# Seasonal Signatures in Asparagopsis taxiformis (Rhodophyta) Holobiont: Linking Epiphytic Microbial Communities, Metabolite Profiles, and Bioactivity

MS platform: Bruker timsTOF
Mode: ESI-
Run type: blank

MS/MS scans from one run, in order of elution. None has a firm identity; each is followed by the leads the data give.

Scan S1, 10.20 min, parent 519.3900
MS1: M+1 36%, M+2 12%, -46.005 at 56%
{154.334, 5},{473.385, 100} "C27H53O6- (loss of CH2O2)",{474.390, 32},{475.383, 6}
Best ion formula, uncertain: C28H55O8-. Estimated probability 0.72.

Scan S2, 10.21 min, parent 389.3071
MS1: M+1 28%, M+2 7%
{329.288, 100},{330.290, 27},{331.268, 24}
The ion is C25H41O3-. This scan alone may not settle the call. Much of the strong signal is not assigned to this ion.

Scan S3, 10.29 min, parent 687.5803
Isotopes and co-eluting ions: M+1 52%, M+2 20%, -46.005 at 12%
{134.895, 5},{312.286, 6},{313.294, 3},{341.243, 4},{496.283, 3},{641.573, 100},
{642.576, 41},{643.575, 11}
Likely inorganic or metal-containing ion. Estimated probability 0.80.

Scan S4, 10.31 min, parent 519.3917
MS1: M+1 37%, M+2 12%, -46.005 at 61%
{473.386, 100} "C27H53O6- (loss of CH2O2)",{474.387, 46},{475.384, 6}
Best ion formula, uncertain: C28H55O8-. Estimated probability 0.72.

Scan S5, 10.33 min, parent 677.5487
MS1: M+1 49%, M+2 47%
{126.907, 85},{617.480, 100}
Likely inorganic or metal-containing ion. This scan alone may not settle the call. Estimated probability 0.78.

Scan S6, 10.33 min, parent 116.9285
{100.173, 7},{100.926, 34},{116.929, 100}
Likely inorganic or metal-containing ion. This scan alone may not settle the call. Estimated probability 0.78.

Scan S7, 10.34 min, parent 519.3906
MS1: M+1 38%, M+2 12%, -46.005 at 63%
{352.973, 4},{387.272, 4},{423.801, 5},{473.384, 100} "C27H53O6- (loss of CH2O2)",{474.386, 45},{475.384, 7},
{475.393, 7}
The ion is C28H55O8-. This scan alone may not settle the call. Estimated probability 0.92.

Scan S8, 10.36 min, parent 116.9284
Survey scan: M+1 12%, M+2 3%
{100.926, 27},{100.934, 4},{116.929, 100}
Likely inorganic or metal-containing ion. This scan alone may not settle the call. Estimated probability 0.78.

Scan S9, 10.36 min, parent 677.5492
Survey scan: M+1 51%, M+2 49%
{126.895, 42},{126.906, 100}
Likely inorganic or metal-containing ion. This scan alone may not settle the call. Estimated probability 0.78.

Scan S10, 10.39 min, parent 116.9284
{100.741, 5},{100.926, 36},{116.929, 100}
Likely inorganic or metal-containing ion. This scan alone may not settle the call. Estimated probability 0.78.

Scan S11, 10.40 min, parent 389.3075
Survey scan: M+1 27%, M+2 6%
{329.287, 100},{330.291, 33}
The ion is C25H41O3-. This scan alone may not settle the call.

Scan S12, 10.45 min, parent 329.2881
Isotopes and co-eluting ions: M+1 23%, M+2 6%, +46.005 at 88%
{190.123, 1},{221.155, 2},{283.264, 2},{311.278, 7} "C20H39S- (loss of H2O)",{312.280, 2},{313.258, 7} "C19H37OS- (loss of CH4)",
{314.257, 2},{329.289, 100} "C20H41OS- (precursor)"
Best ion formula, uncertain: C20H41OS-. This scan alone may not settle the call. Estimated probability 0.70.

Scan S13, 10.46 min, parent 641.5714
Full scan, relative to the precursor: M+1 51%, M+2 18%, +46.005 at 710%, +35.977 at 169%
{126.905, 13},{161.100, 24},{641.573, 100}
Best ion formula, uncertain: C39H77O6-. This scan alone may not settle the call.

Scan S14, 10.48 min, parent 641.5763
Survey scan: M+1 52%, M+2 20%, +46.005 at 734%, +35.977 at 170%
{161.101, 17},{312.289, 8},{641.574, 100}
Best ion formula, uncertain: C39H77O6-. This scan alone may not settle the call.

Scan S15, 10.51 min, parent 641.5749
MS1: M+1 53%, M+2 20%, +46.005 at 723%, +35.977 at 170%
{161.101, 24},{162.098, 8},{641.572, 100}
Best ion formula, uncertain: C39H77O6-. This scan alone may not settle the call.
